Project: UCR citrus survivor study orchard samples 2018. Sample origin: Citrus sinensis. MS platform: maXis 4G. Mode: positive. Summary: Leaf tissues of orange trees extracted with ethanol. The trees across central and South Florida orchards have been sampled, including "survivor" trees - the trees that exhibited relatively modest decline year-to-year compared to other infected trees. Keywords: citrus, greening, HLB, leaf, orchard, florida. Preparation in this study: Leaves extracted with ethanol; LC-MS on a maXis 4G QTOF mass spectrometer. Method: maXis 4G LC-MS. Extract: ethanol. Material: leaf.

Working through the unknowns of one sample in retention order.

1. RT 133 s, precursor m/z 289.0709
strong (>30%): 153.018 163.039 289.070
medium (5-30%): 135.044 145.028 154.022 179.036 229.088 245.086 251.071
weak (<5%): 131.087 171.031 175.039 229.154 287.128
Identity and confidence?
Tentatively Eriodictyol, O=C1CC(c2ccc(O)c(O)c2)Oc2cc(O)cc(O)c21 or a related isomer (C15H12O6, [M+H]+). Estimated probability 0.55.
Possible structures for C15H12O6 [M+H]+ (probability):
  Eriodictyol, O=C1CC(c2ccc(O)c(O)c2)Oc2cc(O)cc(O)c21 25%
  Okanin, O=C(C=Cc1ccc(O)c(O)c1)c1ccc(O)c(O)c1O 15%
  steppogenin, O=C1CC(c2ccc(O)cc2O)Oc2cc(O)cc(O)c21 10%
  none of these 50%
Assigned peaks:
  135.044 C8H7O2+ loss of C7H6O4
  145.028 C9H5O2+ loss of C6H8O4
  153.018 C7H5O4+ loss of C8H8O2
  163.039 C9H7O3+ loss of C6H6O3
  289.070 C15H13O6+ (precursor)

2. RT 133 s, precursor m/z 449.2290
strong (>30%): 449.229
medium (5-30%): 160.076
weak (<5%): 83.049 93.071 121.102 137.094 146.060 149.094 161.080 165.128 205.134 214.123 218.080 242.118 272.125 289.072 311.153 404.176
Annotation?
Small ions: 83.049 C5H7O+. No confident formula. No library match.

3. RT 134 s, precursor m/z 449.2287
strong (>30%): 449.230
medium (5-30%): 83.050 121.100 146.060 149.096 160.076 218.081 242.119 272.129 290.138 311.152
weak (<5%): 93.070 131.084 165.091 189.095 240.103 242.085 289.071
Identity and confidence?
Small ions: 165.091 C10H13O2+, 149.096 C10H13O+, 93.070 C7H9+, 83.050 C5H7O+. No confident formula. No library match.

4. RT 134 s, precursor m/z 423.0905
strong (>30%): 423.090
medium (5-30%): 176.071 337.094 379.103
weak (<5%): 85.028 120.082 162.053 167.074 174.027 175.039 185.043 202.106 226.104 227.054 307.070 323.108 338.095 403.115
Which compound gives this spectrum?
Best ion formula, uncertain: C17H20NaO11+. This scan alone may not settle the call.

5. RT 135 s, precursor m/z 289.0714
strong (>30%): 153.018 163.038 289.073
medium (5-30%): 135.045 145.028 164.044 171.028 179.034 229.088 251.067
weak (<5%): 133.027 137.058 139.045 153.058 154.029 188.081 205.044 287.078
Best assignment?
No confident formula. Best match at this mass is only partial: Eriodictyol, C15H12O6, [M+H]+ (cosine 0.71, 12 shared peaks).

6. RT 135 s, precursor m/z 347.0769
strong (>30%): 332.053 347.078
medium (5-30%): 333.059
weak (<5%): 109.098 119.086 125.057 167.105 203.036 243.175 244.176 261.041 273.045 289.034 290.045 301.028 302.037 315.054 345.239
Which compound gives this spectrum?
Small ions: 119.086 C9H11+. No confident formula. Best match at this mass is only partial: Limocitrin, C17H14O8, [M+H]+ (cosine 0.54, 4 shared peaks).

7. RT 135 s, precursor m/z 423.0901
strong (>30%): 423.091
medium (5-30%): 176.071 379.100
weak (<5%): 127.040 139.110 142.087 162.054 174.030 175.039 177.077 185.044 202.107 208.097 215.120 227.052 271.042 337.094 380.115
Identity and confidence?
Best ion formula, uncertain: C17H20NaO11+. This scan alone may not settle the call. Estimated probability 0.72.
Assigned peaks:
  127.040 C6H7O3+
  175.039 C10H7O3+
  185.044 C8H9O5+
  227.052 C8H12NaO6+ loss of C9H8O5
  271.042 C9H12NaO8+ loss of C8H8O3
  379.100 C16H20NaO9+ loss of CO2
  423.091 C17H20NaO11+ (precursor)

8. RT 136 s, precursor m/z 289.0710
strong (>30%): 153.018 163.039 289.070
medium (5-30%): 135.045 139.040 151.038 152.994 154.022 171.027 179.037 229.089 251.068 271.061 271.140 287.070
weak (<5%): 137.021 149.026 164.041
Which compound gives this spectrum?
Ion C15H13O6+, likely [M+H]+ of C15H12O6; structure open. Estimated probability 0.87.
Possible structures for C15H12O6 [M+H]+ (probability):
  Eriodictyol, O=C1CC(c2ccc(O)c(O)c2)Oc2cc(O)cc(O)c21 25%
  Okanin, O=C(C=Cc1ccc(O)c(O)c1)c1ccc(O)c(O)c1O 11%
  2',3,4,4',6'-pentahydroxychalcone, O=C(C=Cc1ccc(O)c(O)c1)c1c(O)cc(O)cc1O 8%
  steppogenin, O=C1CC(c2ccc(O)cc2O)Oc2cc(O)cc(O)c21 6%
  Isookanin, O=C1CC(c2ccc(O)c(O)c2)Oc2c1ccc(O)c2O 4%
  none of these 46%
Assigned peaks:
  135.045 C8H7O2+ loss of C7H6O4
  139.040 C7H7O3+ loss of C8H6O3
  151.038 C8H7O3+ loss of C7H6O3
  153.018 C7H5O4+ loss of C8H8O2
  163.039 C9H7O3+ loss of C6H6O3
  271.061 C15H11O5+ loss of H2O
  289.070 C15H13O6+ (precursor)

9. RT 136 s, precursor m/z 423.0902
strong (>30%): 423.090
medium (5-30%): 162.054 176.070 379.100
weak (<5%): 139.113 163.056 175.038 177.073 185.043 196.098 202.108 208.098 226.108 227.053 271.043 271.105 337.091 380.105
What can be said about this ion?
Best ion formula, uncertain: C17H20NaO11+.

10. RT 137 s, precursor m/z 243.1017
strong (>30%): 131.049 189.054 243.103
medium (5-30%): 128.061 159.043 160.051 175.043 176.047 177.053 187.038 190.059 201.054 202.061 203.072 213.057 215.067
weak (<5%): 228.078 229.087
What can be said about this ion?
Losses from the precursor: C3H6 to 201.054, C4H8 to 187.038. No confident formula. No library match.

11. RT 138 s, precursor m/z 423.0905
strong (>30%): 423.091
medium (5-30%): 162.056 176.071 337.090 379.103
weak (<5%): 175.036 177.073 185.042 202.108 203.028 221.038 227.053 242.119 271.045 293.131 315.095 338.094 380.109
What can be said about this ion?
Best ion formula, uncertain: C17H20NaO11+. This scan alone may not settle the call.

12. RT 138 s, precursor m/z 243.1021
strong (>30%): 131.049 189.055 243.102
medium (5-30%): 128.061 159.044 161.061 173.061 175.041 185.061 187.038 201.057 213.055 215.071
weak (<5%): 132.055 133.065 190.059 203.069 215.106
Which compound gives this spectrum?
The ion is C15H15O3+. This scan alone may not settle the call. Estimated probability 0.98.
Possible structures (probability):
  Auraptenol, C=C(C)C(O)Cc1c(OC)ccc2ccc(=O)oc12 as [M+H-H2O]+ 18%
  Meranzin, COc1ccc2ccc(=O)oc2c1CC(O)C(C)(C)O as [M+H-2H2O]+ 5%
  none of these 77%
Assigned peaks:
  128.061 C10H8+•
  131.049 C9H7O+ loss of C6H8O2
  133.065 C9H9O+ loss of C6H6O2
  159.044 C10H7O2+ loss of C5H8O
  161.061 C10H9O2+ loss of C5H6O
  189.055 C11H9O3+ loss of C4H6
  203.069 C12H11O3+ loss of C3H4
  213.055 C13H9O3+ loss of C2H6
  215.106 C14H15O2+ loss of CO
  243.102 C15H15O3+ (precursor)

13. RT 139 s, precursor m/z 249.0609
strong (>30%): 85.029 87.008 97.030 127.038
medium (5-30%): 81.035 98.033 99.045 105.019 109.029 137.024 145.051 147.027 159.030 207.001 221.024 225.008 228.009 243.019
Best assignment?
Best ion formula, uncertain: C9H13O8+. Estimated probability 0.84.
Assigned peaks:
  85.029 C4H5O2+ loss of C5H8O6
  87.008 C3H3O3+ loss of C6H10O5
  99.045 C5H7O2+ loss of C4H6O6
  105.019 C3H5O4+ loss of C6H8O4
  109.029 C6H5O2+ loss of C3H8O6
  127.038 C6H7O3+ loss of C3H6O5

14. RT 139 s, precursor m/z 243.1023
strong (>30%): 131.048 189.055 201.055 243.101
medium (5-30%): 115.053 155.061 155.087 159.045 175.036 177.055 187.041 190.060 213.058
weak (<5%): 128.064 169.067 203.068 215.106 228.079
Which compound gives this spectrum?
The ion is C15H15O3+. Likely class: Coumarins and derivatives. This scan alone may not settle the call. Estimated probability 0.94.
Assigned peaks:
  131.048 C9H7O+ loss of C6H8O2
  159.045 C10H7O2+ loss of C5H8O
  177.055 C10H9O3+ loss of C5H6
  189.055 C11H9O3+ loss of C4H6
  201.055 C12H9O3+ loss of C3H6
  215.106 C14H15O2+ loss of CO
  243.101 C15H15O3+ (precursor)

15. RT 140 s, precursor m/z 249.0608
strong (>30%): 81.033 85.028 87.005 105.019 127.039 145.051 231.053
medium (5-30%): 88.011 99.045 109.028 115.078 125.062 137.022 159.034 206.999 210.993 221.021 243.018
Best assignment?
The ion is C9H13O8+.
